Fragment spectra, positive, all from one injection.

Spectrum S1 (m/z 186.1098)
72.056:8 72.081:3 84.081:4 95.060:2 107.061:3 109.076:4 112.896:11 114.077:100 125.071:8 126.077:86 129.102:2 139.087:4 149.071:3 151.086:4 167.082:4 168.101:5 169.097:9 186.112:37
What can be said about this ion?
Ion formula probably C7H17NNaO3+. This ion alone may not settle the call. Some main peaks are unassigned, so the spectrum may be mixed. Observed at 0.3 min.

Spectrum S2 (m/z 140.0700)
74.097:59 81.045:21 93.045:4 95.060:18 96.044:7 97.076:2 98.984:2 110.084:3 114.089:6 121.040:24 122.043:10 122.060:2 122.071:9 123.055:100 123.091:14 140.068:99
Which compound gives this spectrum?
Low-mass fragments fit 96.044 C5H6NO+, 95.060 C5H7N2+, 81.045 C4H5N2+, 74.097 C4H12N+. Observed at 0.3 min.

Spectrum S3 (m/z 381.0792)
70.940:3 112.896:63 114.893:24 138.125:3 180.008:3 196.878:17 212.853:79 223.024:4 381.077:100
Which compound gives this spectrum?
Likely inorganic or metal-containing ion. Confidence 0.80. Observed at 0.3 min.

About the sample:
Organism: Homo sapiens
Instrument: Q Exactive
Study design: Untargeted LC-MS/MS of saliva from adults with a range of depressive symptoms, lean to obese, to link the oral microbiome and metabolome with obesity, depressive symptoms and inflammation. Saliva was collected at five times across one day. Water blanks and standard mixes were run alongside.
Time: waking
Extract: 80% methanol
Material: saliva
Study: SEED - Saliva Dataset
Repository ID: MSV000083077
